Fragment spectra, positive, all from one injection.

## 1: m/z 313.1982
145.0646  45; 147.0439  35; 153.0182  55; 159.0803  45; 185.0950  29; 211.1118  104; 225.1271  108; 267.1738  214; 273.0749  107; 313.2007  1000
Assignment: No formula scored well. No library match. Retention 245 s.

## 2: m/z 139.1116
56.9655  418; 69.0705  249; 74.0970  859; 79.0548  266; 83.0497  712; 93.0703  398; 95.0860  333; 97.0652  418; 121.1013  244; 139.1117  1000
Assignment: Likely formula C9H14O ([M+H]+, ion C9H15O+). Retention 245 s.
Candidates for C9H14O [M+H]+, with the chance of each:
- 2,4-Nonadienal, CCCCC=CC=CC=O: 0.28
- 7-methylocta-2,4-dienal, CC(C)CC=CC=CC=O: 0.03
- none of these: 0.69
Peak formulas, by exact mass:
- 69.0705 C5H9+
- 79.0548 C6H7+
- 83.0497 C5H7O+
- 93.0703 C7H9+
- 95.0860 C7H11+
- 97.0652 C6H9O+
- 121.1013 C9H13+
- 139.1117 C9H15O+ (precursor)

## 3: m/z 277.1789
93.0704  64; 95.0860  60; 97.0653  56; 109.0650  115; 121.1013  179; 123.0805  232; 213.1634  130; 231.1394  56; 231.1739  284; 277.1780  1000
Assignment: Losses from the precursor: CH2O2 to 231.1739, CH2O2 + H2O to 213.1634. By mass alone: 123.0805 C8H11O+, 121.1013 C9H13+, 109.0650 C7H9O+, 97.0653 C6H9O+, 95.0860 C7H11+, 93.0704 C7H9+. No formula scored well. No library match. Retention 246 s.

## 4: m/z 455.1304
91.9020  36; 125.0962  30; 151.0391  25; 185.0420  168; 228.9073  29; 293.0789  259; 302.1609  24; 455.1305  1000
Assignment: Ion formula probably C22H24NaO9+. Retention 250 s.
Peak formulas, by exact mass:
- 125.0962 C8H13O+
- 151.0391 C8H7O3+
- 185.0420 C6H10NaO5+
- 293.0789 C16H14NaO4+
- 455.1305 C22H24NaO9+ (precursor)

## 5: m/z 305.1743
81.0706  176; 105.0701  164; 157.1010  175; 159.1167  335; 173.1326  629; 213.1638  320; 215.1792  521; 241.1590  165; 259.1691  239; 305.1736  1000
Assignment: Losses from the precursor: CH2O2 to 259.1691, CH2O2 + H2O to 241.1590, C5H8O4 to 173.1326, C6H10O4 to 159.1167. By mass alone: 173.1326 C13H17+, 159.1167 C12H15+, 105.0701 C8H9+, 81.0706 C6H9+. No formula scored well. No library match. Retention 250 s.

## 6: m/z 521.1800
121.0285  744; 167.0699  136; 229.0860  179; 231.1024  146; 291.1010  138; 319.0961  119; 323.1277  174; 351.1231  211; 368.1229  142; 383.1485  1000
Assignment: Likely formula C29H28O9 ([M+H]+, ion C29H29O9+). Retention 251 s.
Peak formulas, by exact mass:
- 121.0285 C7H5O2+
- 167.0699 C9H11O3+
- 229.0860 C14H13O3+
- 231.1024 C14H15O3+
- 323.1277 C20H19O4+
- 351.1231 C21H19O5+

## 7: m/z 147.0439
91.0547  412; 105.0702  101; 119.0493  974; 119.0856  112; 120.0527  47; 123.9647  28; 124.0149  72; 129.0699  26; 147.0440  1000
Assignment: Composition C9H7O2+; not identified further. A better scan would help confirm this. Retention 251 s.
Peak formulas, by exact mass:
- 91.0547 C7H7+
- 119.0493 C8H7O+
- 147.0440 C9H7O2+ (precursor)

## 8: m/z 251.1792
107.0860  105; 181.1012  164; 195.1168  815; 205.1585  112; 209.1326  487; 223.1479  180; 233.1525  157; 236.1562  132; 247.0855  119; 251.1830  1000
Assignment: Losses from the precursor: C2H4 to 223.1479, C3H6 to 209.1326, C4H8 to 195.1168. Tentative formulas, best first: C19H23+ (score 0.87, explains 61%). If C19H23+: main product ions: 223.1479 C17H19+, 209.1326 C16H17+, 195.1168 C15H15+, 181.1012 C14H13+, 107.0860 C8H11+. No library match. Retention 252 s.

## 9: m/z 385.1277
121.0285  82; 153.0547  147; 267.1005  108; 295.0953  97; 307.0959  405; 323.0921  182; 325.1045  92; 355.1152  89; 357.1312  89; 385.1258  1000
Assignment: By mass alone: 153.0547 C8H9O3+. No formula scored well. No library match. Retention 252 s.

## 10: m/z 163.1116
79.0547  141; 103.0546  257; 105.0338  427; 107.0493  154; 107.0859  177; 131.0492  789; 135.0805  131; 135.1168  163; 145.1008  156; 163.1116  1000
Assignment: Composition C11H15O+; not identified further. May be an in-source fragment. Retention 254 s.
Peak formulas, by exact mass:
- 79.0547 C6H7+
- 103.0546 C8H7+
- 105.0338 C7H5O+
- 107.0493 C7H7O+
- 107.0859 C8H11+
- 135.0805 C9H11O+
- 135.1168 C10H15+
- 145.1008 C11H13+
- 163.1116 C11H15O+ (precursor)

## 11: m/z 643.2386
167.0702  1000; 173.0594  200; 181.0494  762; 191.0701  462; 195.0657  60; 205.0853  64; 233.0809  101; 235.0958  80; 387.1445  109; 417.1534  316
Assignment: Likely formula C33H38O13 ([M+H]+, ion C33H39O13+). Likely class: Furanoid lignans. Retention 255 s.
Peak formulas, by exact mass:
- 167.0702 C9H11O3+
- 173.0594 C11H9O2+
- 181.0494 C9H9O4+
- 191.0701 C11H11O3+
- 195.0657 C10H11O4+
- 233.0809 C13H13O4+
- 387.1445 C21H23O7+

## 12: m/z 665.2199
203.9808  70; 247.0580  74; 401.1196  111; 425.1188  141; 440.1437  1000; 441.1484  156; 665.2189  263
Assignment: Composition C33H38NaO13+; not identified further. Another ion of the same compound would help confirm this. Retention 256 s.

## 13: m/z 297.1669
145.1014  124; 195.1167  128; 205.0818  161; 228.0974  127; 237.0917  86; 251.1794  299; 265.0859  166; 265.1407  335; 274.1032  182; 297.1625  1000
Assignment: Losses from the precursor: CH4O to 265.1407. By mass alone: 145.1014 C11H13+. No formula scored well. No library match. Retention 257 s.

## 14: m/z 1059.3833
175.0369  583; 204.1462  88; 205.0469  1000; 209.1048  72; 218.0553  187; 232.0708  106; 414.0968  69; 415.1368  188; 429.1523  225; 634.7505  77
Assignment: Ion formula probably C53H64NaO21+. Retention 257 s.
Peak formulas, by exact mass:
- 175.0369 C8H8NaO3+
- 205.0469 C9H10NaO4+
- 218.0553 C10H11NaO4+•
- 232.0708 C11H13NaO4+•
- 415.1368 C20H24NaO8+
- 429.1523 C21H26NaO8+

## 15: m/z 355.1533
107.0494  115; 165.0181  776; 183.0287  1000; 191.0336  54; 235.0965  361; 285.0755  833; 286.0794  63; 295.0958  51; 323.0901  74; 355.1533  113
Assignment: Likely formula C21H22O5 ([M+H]+, ion C21H23O5+). Likely class: Flavonoids. Retention 258 s.
Candidates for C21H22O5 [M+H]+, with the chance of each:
- CC(C)=CCCc1c(O)cc(O)c2c1OC(c1ccc(O)cc1)CC2=O: 0.44
- CC(C)=CCCc1c(O)cc2c(c1O)C(=O)CC(c1ccc(O)cc1)O2 (in silico): 0.03
- none of these: 0.53
Peak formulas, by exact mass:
- 107.0494 C7H7O+
- 165.0181 C8H5O4+
- 183.0287 C8H7O5+
- 191.0336 C10H7O4+
- 235.0965 C13H15O4+
- 355.1533 C21H23O5+ (precursor)

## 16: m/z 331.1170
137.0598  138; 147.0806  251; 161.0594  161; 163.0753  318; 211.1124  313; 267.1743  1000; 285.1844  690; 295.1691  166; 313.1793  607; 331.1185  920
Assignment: Ion formula probably C18H19O6+. A better scan would help confirm this. Retention 259 s.

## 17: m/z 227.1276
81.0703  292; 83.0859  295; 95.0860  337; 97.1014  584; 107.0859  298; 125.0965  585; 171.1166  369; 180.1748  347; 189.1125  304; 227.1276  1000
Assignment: Likely formula C12H18O4 ([M+H]+, ion C12H19O4+). Retention 260 s.
Candidates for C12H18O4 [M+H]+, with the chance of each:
- C#CCOC(=O)CCCCCCCC(=O)O (in silico): 0.14
- bis(prop-2-enyl) hexanedioate, C=CCOC(=O)CCCCC(=O)OCC=C: 0.04
- 8-but-3-yn-2-yloxy-8-oxooctanoic acid, C#CC(C)OC(=O)CCCCCCC(=O)O: 0.03
- none of these: 0.79
Peak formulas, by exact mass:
- 81.0703 C6H9+
- 83.0859 C6H11+
- 95.0860 C7H11+
- 97.1014 C7H13+
- 107.0859 C8H11+
- 125.0965 C8H13O+
- 189.1125 C9H17O4+
- 227.1276 C12H19O4+ (precursor)

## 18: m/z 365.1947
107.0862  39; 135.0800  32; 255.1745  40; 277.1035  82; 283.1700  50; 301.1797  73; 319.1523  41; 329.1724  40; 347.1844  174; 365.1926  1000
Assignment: Losses from the precursor: H2O to 347.1844, CH2O2 + H2O to 301.1797. By mass alone: 107.0862 C8H11+. No formula scored well. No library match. Retention 261 s.

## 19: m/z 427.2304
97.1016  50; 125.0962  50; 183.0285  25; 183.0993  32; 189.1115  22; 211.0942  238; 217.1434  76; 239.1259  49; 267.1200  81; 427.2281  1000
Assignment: By mass alone: 125.0962 C8H13O+, 97.1016 C7H13+. No formula scored well. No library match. Retention 263 s.

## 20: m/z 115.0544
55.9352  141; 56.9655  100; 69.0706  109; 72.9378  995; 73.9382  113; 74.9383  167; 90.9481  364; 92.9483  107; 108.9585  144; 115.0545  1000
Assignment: Ion formula probably C9H7+. Another ion of the same compound would help confirm this. Some main peaks are unassigned, so the spectrum may be mixed. Retention 264 s.

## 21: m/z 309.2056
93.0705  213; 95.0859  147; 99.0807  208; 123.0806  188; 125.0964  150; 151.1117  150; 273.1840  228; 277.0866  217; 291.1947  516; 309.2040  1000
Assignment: By mass alone: 151.1117 C10H15O+, 125.0964 C8H13O+, 123.0806 C8H11O+, 99.0807 C6H11O+, 95.0859 C7H11+, 93.0705 C7H9+. No formula scored well. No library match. Retention 265 s.

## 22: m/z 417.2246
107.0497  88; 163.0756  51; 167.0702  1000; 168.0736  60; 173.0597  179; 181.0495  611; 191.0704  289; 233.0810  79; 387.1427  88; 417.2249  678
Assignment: Ion formula probably C22H34NaO6+. Another ion of the same compound would help confirm this. Retention 266 s.
Peak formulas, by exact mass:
- 107.0497 C7H7O+
- 163.0756 C10H11O2+
- 167.0702 C9H11O3+
- 173.0597 C11H9O2+
- 181.0495 C9H9O4+
- 191.0704 C11H11O3+
- 233.0810 C13H13O4+
- 417.2249 C22H34NaO6+ (precursor)

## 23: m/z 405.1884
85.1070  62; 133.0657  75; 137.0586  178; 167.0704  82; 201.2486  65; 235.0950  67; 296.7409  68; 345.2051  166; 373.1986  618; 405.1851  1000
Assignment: Tentative formulas, best first: C20H30NaO7+ (score 0.16, explains 54%). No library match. Retention 271 s.

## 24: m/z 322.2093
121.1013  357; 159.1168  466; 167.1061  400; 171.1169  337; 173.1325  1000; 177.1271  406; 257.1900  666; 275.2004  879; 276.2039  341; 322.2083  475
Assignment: By mass alone: 121.1013 C9H13+. No formula scored well. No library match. Retention 271 s.

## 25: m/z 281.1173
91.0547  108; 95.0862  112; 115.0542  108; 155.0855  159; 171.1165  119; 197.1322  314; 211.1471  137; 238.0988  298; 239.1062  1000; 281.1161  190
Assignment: Ion formula probably C18H17O3+. The call may need more than this one scan. Retention 272 s.
Candidates, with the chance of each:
- Enterolactone, O=C1OCC(Cc2cccc(O)c2)C1Cc1cccc(O)c1 as [M+H-H2O]+: 0.13
- O=CC(=Cc1ccc(O)cc1)CC=Cc1ccc(O)cc1 as [M+H]+: 0.05
- none of these: 0.82
Peak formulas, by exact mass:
- 91.0547 C7H7+
- 95.0862 C7H11+
- 115.0542 C9H7+
- 155.0855 C12H11+
- 197.1322 C15H17+
- 238.0988 C16H14O2+•
- 281.1161 C18H17O3+ (precursor)

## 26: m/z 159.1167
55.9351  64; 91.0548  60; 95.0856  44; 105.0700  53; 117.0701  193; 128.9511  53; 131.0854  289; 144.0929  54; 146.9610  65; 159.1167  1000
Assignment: Composition C12H15+; not identified further. A better scan would help confirm this. Retention 272 s.
Peak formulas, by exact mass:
- 91.0548 C7H7+
- 95.0856 C7H11+
- 105.0700 C8H9+
- 117.0701 C9H9+
- 131.0854 C10H11+
- 144.0929 C11H12+•
- 159.1167 C12H15+ (precursor)

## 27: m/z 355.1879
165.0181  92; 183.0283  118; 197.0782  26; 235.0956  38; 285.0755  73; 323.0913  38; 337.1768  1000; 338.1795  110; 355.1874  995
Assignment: Likely formula C20H28O4 ([M+Na]+, ion C20H28NaO4+). Retention 272 s.

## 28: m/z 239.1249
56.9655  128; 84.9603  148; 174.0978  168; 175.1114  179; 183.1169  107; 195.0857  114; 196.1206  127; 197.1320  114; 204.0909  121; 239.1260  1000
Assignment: Losses from the precursor: HNCO to 196.1206. No formula scored well. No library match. Retention 273 s.

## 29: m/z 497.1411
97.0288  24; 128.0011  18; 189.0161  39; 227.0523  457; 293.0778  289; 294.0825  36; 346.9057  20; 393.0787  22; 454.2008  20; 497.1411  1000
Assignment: Ion formula probably C24H26NaO10+. Retention 274 s.
Peak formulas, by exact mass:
- 97.0288 C5H5O2+
- 189.0161 C8H6NaO4+
- 227.0523 C8H12NaO6+
- 497.1411 C24H26NaO10+ (precursor)

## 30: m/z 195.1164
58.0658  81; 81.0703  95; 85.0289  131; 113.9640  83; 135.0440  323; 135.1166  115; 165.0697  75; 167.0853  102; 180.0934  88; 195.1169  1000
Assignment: Ion formula probably C15H15+. May be an in-source fragment. Retention 274 s.

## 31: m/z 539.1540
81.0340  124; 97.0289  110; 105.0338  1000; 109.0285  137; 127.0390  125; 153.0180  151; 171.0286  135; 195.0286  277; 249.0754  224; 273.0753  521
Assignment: [M+H]+ of C28H26O11; probably O=C(OCC1OC(Oc2cc(O)c3c(c2)OC(c2ccc(O)cc2)CC3=O)C(O)C(O)C1O)c1ccccc1 or a near isomer. Likely class: Flavonoids. Retention 275 s.
Candidates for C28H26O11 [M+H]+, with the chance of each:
- O=C(OCC1OC(Oc2cc(O)c3c(c2)OC(c2ccc(O)cc2)CC3=O)C(O)C(O)C1O)c1ccccc1: 0.72
- none of these: 0.28
Peak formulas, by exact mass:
- 81.0340 C5H5O+
- 97.0289 C5H5O2+
- 105.0338 C7H5O+
- 109.0285 C6H5O2+
- 127.0390 C6H7O3+
- 153.0180 C7H5O4+
- 171.0286 C7H7O5+
- 195.0286 C9H7O5+

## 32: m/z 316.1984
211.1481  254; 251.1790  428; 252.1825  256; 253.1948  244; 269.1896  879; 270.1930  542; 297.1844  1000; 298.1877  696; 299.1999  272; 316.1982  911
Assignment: Ion formula probably C20H27O3+. The selected precursor is its M+1 isotope peak. Retention 275 s.

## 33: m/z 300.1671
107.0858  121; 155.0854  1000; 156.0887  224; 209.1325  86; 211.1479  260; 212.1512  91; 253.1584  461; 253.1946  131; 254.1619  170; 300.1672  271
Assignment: Ion formula probably C19H23O3+. The selected precursor is its M+1 isotope peak. Retention 276 s.

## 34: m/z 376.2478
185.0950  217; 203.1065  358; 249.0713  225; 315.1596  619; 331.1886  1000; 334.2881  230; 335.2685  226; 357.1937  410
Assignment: Ion formula probably C22H34NO4+. A better scan would help confirm this. Retention 277 s.

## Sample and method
Mass spectrometer: Q Exactive
Sample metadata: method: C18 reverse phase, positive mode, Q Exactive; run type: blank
Study: ONR Primary - Stool and Plasma
Keywords: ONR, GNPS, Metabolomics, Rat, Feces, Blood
